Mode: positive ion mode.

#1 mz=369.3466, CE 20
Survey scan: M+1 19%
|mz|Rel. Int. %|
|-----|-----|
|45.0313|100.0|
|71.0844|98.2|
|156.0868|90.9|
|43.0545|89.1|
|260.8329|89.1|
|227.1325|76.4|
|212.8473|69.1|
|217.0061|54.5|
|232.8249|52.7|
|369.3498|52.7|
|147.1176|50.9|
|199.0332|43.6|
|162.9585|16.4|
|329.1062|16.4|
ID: Fragments with one fitting formula: 71.0844 C5H11+, 45.0313 C2H5O+, 43.0545 C3H7+. Formula candidates: C22H45N2O2+, score 0.34. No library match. Elutes at 1432 s.

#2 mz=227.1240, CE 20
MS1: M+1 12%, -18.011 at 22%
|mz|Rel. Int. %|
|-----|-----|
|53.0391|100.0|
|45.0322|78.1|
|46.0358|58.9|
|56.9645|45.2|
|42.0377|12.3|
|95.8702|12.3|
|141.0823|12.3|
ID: Fragments with one fitting formula: 53.0391 C4H5+, 45.0322 C2H5O+. No formula scored well. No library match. Elutes at 1432 s.

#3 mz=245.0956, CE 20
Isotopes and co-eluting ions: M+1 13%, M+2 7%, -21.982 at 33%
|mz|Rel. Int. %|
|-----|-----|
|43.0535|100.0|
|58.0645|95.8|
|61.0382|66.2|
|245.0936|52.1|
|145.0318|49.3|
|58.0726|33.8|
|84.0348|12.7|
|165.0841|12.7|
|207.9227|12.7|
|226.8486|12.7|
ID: Fragments with one fitting formula: 58.0645 C3H8N+, 43.0535 C3H7+. No formula scored well. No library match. Elutes at 1432 s.

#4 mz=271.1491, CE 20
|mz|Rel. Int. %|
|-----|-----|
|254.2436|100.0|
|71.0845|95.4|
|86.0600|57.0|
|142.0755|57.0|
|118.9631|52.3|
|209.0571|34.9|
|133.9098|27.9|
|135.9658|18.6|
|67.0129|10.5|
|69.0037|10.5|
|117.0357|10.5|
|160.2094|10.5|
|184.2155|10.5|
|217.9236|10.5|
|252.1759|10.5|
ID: Fragments with one fitting formula: 86.0600 C4H8NO+, 71.0845 C5H11+. No formula scored well. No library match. Elutes at 1433 s.

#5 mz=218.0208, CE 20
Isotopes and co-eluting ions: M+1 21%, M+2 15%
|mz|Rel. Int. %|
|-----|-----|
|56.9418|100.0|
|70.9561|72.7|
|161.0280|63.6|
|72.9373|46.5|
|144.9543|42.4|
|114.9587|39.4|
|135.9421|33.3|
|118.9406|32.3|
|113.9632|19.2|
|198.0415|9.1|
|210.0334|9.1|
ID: Likely inorganic or metal-containing ion. Estimated probability 0.65. Elutes at 1433 s.

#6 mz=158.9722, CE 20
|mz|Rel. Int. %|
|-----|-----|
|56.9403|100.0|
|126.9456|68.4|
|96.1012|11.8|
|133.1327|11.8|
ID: Likely inorganic or metal-containing ion. Estimated probability 0.65. Elutes at 1433 s.

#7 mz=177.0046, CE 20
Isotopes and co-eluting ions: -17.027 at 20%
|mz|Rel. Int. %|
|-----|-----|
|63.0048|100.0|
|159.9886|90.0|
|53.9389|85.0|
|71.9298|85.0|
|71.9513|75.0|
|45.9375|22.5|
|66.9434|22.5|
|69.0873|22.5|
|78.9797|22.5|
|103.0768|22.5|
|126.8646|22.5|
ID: Likely inorganic or metal-containing ion. Estimated probability 0.65. Elutes at 1433 s.

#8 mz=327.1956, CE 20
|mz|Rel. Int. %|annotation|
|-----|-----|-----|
|45.0330|100.0|C2H5O+|
|130.9057|28.6||
|89.0584|22.7||
|82.8947|5.8||
|86.1224|5.8||
|266.8342|5.8||
|286.0490|5.8||
|297.7862|5.8||
ID: Tentatively Dodecylbenzenesulfonic acid, CCCCCCCCCCCCc1ccc(S(=O)(=O)O)cc1 or a related isomer (C18H30O3S, [M+H]+). Estimated probability 0.53. Elutes at 1433 s.

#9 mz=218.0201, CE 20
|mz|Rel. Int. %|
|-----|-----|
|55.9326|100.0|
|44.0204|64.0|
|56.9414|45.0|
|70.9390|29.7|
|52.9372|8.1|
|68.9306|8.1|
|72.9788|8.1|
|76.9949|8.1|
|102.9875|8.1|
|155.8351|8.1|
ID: Likely inorganic or metal-containing ion. Estimated probability 0.65. Elutes at 1433 s.

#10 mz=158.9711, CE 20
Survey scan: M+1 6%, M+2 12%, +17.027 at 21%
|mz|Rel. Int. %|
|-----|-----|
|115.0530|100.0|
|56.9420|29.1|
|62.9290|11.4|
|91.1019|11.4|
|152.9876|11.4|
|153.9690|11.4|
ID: Likely inorganic or metal-containing ion. This scan alone may not settle the call. Estimated probability 0.78. Elutes at 1433 s.

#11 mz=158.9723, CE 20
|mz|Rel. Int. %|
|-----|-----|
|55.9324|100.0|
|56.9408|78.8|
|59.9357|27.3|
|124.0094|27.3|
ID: Likely inorganic or metal-containing ion. Estimated probability 0.65. Elutes at 1434 s.

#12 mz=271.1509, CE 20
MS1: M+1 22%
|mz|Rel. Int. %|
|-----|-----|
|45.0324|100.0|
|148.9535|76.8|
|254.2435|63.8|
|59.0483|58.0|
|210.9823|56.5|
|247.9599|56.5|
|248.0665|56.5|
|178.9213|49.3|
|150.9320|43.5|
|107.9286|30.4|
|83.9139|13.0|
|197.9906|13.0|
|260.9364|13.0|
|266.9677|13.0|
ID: Fragments with one fitting formula: 59.0483 C3H7O+, 45.0324 C2H5O+. No formula scored well. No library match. Elutes at 1434 s.

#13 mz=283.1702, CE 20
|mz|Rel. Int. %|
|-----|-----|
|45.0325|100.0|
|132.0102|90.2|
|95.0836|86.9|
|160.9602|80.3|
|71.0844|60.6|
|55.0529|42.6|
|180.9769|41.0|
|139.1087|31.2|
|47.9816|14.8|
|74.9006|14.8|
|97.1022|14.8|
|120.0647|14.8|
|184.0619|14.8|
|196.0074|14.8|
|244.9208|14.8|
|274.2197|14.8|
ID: Fragments with one fitting formula: 120.0647 C4H10NO3+, 97.1022 C7H13+, 71.0844 C5H11+, 55.0529 C4H7+, 45.0325 C2H5O+. No formula scored well. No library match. The spectrum may be mixed. Elutes at 1434 s.

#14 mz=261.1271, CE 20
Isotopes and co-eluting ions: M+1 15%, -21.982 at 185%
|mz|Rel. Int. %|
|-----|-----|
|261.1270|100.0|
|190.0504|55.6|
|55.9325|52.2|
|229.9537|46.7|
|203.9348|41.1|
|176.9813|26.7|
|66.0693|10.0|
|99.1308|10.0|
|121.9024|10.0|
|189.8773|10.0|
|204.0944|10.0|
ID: Ion formula C10H22NaO6+; adduct and structure open. This ion alone may not settle the call. Some main peaks are unassigned, so the spectrum may be mixed. Elutes at 1434 s.

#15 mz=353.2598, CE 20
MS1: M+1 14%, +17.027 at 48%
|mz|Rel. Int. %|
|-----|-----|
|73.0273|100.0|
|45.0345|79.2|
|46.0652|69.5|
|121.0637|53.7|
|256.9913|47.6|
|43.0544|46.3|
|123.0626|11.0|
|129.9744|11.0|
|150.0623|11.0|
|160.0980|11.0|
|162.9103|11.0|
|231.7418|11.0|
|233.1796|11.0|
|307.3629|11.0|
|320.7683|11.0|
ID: Fragments with one fitting formula: 73.0273 C3H5O2+, 46.0652 C2H8N+, 45.0345 C2H5O+, 43.0544 C3H7+. No formula scored well. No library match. Elutes at 1434 s.

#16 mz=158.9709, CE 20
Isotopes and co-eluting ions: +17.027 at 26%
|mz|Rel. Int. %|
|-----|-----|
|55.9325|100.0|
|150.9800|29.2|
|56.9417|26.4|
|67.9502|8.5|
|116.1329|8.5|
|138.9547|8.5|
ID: Likely inorganic or metal-containing ion. Estimated probability 0.80. Elutes at 1435 s.

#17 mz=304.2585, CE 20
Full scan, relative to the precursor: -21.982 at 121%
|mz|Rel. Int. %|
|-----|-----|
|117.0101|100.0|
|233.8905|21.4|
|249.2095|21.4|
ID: Best ion formula, uncertain: C18H35NNaO+. This ion alone may not settle the call. Some main peaks are unassigned, so the spectrum may be mixed. Elutes at 1435 s.

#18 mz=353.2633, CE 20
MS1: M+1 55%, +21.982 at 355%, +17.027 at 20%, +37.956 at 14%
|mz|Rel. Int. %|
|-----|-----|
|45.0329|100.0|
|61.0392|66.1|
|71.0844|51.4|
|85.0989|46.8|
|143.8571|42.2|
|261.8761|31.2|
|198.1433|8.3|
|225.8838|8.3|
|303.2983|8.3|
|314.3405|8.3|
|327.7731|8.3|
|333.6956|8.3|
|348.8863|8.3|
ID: Fragments with one fitting formula: 85.0989 C6H13+, 71.0844 C5H11+, 45.0329 C2H5O+. No formula scored well. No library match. Elutes at 1435 s.

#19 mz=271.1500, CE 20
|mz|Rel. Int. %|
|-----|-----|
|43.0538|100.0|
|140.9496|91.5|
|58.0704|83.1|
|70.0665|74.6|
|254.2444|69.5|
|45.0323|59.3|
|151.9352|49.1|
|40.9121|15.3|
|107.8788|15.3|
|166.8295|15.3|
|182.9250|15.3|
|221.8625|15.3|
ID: Fragments with one fitting formula: 70.0665 C4H8N+, 45.0323 C2H5O+, 43.0538 C3H7+. No formula scored well. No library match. Elutes at 1435 s.

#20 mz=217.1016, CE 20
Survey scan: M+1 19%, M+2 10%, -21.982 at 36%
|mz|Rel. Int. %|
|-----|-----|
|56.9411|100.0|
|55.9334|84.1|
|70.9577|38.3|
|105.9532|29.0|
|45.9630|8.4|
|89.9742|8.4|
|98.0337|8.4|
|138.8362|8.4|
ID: Likely inorganic or metal-containing ion. Estimated probability 0.80. Elutes at 1436 s.

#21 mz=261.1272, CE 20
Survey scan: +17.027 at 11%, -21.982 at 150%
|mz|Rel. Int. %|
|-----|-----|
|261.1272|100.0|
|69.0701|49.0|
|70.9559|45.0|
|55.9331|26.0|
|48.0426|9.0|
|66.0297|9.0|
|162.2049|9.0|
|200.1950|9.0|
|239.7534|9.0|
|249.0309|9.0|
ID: Best ion formula, uncertain: C10H22NaO6+. This ion alone may not settle the call. Elutes at 1436 s.

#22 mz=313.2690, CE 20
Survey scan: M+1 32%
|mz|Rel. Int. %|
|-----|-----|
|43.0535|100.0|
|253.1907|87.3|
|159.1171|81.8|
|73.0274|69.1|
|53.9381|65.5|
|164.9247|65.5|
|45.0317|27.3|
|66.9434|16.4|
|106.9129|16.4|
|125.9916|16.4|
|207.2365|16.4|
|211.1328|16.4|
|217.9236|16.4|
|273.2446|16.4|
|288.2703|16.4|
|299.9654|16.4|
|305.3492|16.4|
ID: Fragments with one fitting formula: 73.0274 C3H5O2+, 45.0317 C2H5O+, 43.0535 C3H7+. No formula scored well. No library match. Elutes at 1436 s.

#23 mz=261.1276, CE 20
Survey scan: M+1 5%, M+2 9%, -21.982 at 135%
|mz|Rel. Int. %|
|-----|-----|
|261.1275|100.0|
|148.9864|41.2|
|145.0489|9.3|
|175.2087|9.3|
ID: Ion formula C10H22NaO6+; adduct and structure open. This ion alone may not settle the call. Elutes at 1436 s.

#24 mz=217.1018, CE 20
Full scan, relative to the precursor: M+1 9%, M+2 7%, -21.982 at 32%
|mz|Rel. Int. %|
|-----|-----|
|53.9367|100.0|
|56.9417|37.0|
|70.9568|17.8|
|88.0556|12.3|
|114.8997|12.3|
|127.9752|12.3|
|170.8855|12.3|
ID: Likely inorganic or metal-containing ion. This scan alone may not settle the call. Estimated probability 0.78. Elutes at 1436 s.

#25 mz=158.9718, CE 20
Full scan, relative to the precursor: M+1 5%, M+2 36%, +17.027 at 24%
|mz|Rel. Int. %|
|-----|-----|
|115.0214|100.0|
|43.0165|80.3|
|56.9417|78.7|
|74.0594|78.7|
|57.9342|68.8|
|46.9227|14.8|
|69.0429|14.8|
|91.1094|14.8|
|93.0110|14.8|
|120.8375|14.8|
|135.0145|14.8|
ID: No formula scored well. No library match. Elutes at 1436 s.

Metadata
Organism or sample type: Homo sapiens
Acquired on: Bruker TIMS tof MS
Preparation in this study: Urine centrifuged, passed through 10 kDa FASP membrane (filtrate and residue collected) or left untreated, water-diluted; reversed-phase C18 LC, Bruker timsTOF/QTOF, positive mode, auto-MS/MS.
Sample: material: urine; extract: FASP filtrate; chromatography: Reversed phase; Bruker Intensity Solo 1.8 C18-2 (2.1 × 100 mm 1.8 μm 90 Å); sample source: Urine
Title: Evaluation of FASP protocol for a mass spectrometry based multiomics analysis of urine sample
